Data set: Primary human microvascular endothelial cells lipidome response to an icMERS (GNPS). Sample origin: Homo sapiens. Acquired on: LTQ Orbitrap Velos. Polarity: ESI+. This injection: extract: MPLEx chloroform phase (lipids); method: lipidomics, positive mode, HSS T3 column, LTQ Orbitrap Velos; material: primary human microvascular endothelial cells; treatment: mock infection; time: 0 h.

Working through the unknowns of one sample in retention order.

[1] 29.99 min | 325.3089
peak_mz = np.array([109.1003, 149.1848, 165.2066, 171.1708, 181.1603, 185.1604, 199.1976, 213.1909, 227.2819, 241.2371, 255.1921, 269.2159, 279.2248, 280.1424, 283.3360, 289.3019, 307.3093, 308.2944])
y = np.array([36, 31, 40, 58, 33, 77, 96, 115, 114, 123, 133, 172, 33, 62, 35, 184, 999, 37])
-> The ion is C21H41O2+. A better scan would help confirm this. Some main peaks are unassigned, so the spectrum may be mixed.

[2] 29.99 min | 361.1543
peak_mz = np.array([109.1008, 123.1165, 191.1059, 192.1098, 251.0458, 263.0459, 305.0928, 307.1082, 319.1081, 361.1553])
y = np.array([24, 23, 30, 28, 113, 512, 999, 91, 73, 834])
ann = ["", "", "", "", "C11H8FN2O4+", "C12H8FN2O4+ loss of C7H14", "C15H14FN2O4+ loss of C4H8", "C15H16FN2O4+ loss of C4H6", "C16H16FN2O4+ loss of C3H6", "C19H22FN2O4+ precursor"]
-> Likely nadifloxacin, CC1CCc2c(N3CCC(O)CC3)c(F)cc3c(=O)c(C(=O)O)cn1c23 or a close isomer (C19H21FN2O4, [M+H]+). A better scan would help confirm this.
Ranked candidates for C19H21FN2O4 [M+H]+: nadifloxacin, CC1CCc2c(N3CCC(O)CC3)c(F)cc3c(=O)c(C(=O)O)cn1c23: 0.42; none of these: 0.58

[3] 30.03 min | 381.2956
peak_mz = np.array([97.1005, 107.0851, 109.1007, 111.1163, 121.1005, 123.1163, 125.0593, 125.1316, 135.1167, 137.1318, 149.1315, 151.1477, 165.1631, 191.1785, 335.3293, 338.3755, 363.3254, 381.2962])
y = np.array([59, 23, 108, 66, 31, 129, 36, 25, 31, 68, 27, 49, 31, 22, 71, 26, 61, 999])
ann = ["C7H13+", "C8H11+", "C8H13+", "C8H15+", "C9H13+", "C9H15+", "C7H9O2+", "C9H17+", "C10H15+", "C10H17+", "C11H17+", "C11H19+", "C12H21+", "C14H23+", "", "", "", "C21H42NaO4+ precursor"]
-> Tentative composition C21H42NaO4+.

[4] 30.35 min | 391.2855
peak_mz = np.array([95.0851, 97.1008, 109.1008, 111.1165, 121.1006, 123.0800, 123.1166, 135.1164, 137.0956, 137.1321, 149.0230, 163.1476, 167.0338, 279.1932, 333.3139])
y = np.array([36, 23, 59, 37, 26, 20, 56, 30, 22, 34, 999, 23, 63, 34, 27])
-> Ranked ion formulas (unconfirmed): C21H43O4S+, score 0.40. By mass alone: 123.1166 C9H15+, 109.1008 C8H13+.

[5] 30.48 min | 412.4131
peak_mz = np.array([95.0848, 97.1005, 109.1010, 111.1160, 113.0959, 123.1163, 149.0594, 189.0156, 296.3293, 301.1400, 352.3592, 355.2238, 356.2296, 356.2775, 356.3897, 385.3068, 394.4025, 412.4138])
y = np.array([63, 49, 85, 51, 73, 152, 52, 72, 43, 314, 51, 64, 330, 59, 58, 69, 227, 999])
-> Tentative composition C26H54NO2+. Another ion of the same compound would help confirm this.

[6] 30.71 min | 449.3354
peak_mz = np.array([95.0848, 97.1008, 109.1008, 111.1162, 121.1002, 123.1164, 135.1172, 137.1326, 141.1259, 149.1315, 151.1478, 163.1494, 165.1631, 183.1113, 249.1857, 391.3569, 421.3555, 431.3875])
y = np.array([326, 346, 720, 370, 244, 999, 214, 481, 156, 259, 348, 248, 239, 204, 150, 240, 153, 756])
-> By mass alone: 165.1631 C12H21+, 151.1478 C11H19+, 149.1315 C11H17+, 137.1326 C10H17+, 135.1172 C10H15+, 123.1164 C9H15+, 121.1002 C9H13+, 111.1162 C8H15+, 109.1008 C8H13+, 97.1008 C7H13+, 95.0848 C7H11+.

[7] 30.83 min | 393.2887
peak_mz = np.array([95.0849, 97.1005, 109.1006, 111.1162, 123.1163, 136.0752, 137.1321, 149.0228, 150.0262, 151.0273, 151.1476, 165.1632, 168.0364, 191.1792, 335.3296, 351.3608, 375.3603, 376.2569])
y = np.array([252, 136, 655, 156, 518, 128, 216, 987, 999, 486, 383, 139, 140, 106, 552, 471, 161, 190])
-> By mass alone: 165.1632 C12H21+, 151.1476 C11H19+, 137.1321 C10H17+, 136.0752 C8H10NO+, 123.1163 C9H15+, 111.1162 C8H15+, 109.1006 C8H13+, 97.1005 C7H13+, 95.0849 C7H11+.

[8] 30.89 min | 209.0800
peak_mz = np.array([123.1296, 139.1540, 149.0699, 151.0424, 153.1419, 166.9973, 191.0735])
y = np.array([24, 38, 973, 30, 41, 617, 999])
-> Likely formula C11H12O4 ([M+H]+, ion C11H13O4+). Some main peaks are unassigned, so the spectrum may be mixed.

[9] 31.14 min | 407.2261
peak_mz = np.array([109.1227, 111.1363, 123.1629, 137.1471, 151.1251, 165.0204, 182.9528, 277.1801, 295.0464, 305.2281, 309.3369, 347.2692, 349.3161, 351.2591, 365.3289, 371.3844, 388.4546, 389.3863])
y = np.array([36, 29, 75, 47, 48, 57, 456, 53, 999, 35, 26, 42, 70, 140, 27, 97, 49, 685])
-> Tentative composition C20H39O4S2+. A better scan would help confirm this. Some main peaks are unassigned, so the spectrum may be mixed.

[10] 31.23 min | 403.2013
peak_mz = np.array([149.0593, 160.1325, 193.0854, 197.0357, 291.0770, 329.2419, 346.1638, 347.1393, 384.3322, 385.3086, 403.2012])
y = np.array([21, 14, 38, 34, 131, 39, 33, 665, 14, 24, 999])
ann = ["", "", "", "C9H10O3P+", "C15H16O4P+", "", "", "C19H24O4P+ loss of C4H8", "", "", "C23H32O4P+ precursor"]
-> Tentative composition C23H32O4P+.
Ranked candidates for C23H31O4P [M+H]+: Cc1cc2c(c(C(C)(C)C)c1)OP(=O)(O)Oc1c(cc(C)cc1C(C)(C)C)C2: 0.23; none of these: 0.77

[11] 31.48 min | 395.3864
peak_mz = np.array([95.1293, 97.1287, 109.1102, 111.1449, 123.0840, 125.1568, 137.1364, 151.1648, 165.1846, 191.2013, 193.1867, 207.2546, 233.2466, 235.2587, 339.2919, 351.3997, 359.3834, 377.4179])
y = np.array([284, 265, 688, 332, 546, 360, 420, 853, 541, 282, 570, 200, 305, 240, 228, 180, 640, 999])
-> The ion is C26H51O2+. A better scan would help confirm this. Some main peaks are unassigned, so the spectrum may be mixed.

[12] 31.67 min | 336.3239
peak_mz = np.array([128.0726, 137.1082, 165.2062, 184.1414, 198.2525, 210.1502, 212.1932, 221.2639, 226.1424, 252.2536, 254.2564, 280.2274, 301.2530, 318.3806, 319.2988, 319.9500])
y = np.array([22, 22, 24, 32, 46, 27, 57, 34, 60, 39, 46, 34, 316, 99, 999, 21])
ann = ["", "", "", "", "", "", "", "", "", "", "", "", "", "", "C22H39O+ loss of NH3", ""]
-> Tentative composition C22H42NO+.

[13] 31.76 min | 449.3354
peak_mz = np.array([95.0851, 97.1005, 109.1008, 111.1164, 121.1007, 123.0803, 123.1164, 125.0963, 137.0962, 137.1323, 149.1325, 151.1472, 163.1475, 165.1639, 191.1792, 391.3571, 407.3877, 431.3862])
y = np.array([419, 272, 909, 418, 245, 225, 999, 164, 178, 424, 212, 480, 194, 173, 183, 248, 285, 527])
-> By mass alone: 165.1639 C12H21+, 163.1475 C12H19+, 151.1472 C11H19+, 149.1325 C11H17+, 137.1323 C10H17+, 137.0962 C9H13O+, 125.0963 C8H13O+, 123.1164 C9H15+, 123.0803 C8H11O+, 121.1007 C9H13+, 111.1164 C8H15+, 109.1008 C8H13+, 97.1005 C7H13+, 95.0851 C7H11+.

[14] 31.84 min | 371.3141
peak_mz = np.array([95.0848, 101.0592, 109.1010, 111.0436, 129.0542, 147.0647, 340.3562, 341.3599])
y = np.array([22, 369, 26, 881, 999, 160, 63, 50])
ann = ["", "C5H9O2+", "", "C6H7O2+", "C6H9O3+", "C6H11O4+", "", ""]
-> Tentatively Di(2-ethylhexyl) adipate, CCCCC(CC)COC(=O)CCCCC(=O)OCC(CC)CCCC (C22H42O4, [M+H]+). Class: Fatty Acyls.
Ranked candidates for C22H42O4 [M+H]+: Di(2-ethylhexyl) adipate, CCCCC(CC)COC(=O)CCCCC(=O)OCC(CC)CCCC: 0.56; Dioctyl adipate, CCCCCCCCOC(=O)CCCCC(=O)OCCCCCCCC: 0.07; none of these: 0.37

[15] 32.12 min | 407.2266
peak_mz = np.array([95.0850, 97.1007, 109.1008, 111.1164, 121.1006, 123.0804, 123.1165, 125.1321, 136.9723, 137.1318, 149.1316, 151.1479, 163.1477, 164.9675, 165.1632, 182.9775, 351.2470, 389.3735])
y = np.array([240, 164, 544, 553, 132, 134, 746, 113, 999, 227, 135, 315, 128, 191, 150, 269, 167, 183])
ann = ["C7H11+", "C7H13+", "C8H13+", "C8H15+", "C9H13+", "C8H11O+", "C9H15+", "C9H17+", "C3H5O2S2+", "C10H17+", "C11H17+", "C11H19+", "C12H19+", "C4H5O3S2+", "C12H21+", "C4H7O4S2+", "", ""]
-> Likely formula C20H38O4S2 ([M+H]+, ion C20H39O4S2+).

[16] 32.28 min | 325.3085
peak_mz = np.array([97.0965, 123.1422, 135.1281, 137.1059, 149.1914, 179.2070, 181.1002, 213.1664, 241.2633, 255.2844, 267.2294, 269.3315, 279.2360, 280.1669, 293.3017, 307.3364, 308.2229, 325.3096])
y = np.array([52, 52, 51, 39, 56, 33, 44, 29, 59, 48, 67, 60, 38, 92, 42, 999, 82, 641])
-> The ion is C21H41O2+. A better scan would help confirm this.

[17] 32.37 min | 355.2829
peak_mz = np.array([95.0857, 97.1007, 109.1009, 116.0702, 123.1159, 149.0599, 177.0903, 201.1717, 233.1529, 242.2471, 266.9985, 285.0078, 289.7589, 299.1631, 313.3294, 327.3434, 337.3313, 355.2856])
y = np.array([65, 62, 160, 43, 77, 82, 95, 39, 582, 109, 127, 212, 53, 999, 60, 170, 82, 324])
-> Tentative composition C21H39O4+. This spectrum alone may not be enough to confirm it.

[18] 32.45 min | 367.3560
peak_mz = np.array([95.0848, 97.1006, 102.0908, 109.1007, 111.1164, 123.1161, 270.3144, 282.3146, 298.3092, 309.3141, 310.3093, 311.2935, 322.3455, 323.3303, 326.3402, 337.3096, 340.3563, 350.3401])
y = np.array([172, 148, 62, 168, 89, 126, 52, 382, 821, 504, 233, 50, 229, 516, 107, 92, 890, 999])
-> Likely formula C24H46O2 ([M+H]+, ion C24H47O2+). Some main peaks are unassigned, so the spectrum may be mixed.

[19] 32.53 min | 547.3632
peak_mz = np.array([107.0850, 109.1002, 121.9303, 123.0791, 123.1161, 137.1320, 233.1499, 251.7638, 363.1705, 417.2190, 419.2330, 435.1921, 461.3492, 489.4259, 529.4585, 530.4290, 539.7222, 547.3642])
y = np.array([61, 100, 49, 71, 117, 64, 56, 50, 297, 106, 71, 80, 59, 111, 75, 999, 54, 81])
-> By mass alone: 137.1320 C10H17+, 123.1161 C9H15+, 109.1002 C8H13+, 107.0850 C8H11+.

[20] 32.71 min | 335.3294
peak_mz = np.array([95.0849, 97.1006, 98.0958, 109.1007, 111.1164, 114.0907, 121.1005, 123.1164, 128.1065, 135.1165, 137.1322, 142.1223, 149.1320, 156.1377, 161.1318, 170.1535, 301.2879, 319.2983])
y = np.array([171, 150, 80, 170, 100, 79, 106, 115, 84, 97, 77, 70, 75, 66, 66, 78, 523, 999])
ann = ["C7H11+", "C7H13+", "", "C8H13+", "C8H15+", "", "C9H13+", "C9H15+", "", "C10H15+", "C10H17+", "", "C11H17+", "", "C12H17+", "", "C22H37+ loss of CH6O", "C22H39O+ loss of CH4"]
-> Tentative composition C23H43O+. Another ion of the same compound would help confirm this.

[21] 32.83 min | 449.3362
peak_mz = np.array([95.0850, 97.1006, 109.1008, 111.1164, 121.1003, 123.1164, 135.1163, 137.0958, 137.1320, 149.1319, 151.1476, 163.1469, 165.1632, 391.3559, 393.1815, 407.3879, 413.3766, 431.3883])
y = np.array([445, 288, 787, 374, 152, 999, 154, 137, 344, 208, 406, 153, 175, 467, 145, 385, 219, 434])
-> By mass alone: 165.1632 C12H21+, 163.1469 C12H19+, 151.1476 C11H19+, 149.1319 C11H17+, 137.1320 C10H17+, 137.0958 C9H13O+, 135.1163 C10H15+, 123.1164 C9H15+, 121.1003 C9H13+, 111.1164 C8H15+, 109.1008 C8H13+, 97.1006 C7H13+, 95.0850 C7H11+.

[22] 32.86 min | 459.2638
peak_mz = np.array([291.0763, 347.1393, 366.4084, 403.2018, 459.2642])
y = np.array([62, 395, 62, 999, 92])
ann = ["C15H16O4P+", "C19H24O4P+", "", "C23H32O4P+ loss of C4H8", "C27H40O4P+ precursor"]
-> Tentative composition C27H40O4P+.

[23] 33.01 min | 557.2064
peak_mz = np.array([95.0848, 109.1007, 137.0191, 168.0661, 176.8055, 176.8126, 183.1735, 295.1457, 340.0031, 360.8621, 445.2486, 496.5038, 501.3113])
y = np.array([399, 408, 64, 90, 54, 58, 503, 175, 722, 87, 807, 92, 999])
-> By mass alone: 109.1007 C8H13+, 95.0848 C7H11+.

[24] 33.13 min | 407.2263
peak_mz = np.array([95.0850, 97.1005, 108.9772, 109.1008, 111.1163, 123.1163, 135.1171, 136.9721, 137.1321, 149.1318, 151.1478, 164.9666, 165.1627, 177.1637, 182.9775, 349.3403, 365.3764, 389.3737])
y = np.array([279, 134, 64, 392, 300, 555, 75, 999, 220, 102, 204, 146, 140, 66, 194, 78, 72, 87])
ann = ["C7H11+", "C7H13+", "C2H5OS2+", "C8H13+", "C8H15+", "C9H15+", "C10H15+", "C3H5O2S2+", "C10H17+", "C11H17+", "C11H19+", "C4H5O3S2+", "C12H21+", "C13H21+", "C4H7O4S2+", "", "", ""]
-> Likely formula C20H38O4S2 ([M+H]+, ion C20H39O4S2+).

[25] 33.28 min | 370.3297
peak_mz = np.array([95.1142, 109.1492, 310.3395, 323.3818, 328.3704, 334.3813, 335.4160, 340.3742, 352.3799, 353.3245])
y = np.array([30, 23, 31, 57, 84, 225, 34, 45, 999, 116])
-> Tentative composition C22H44NO3+. Some main peaks are unassigned, so the spectrum may be mixed.
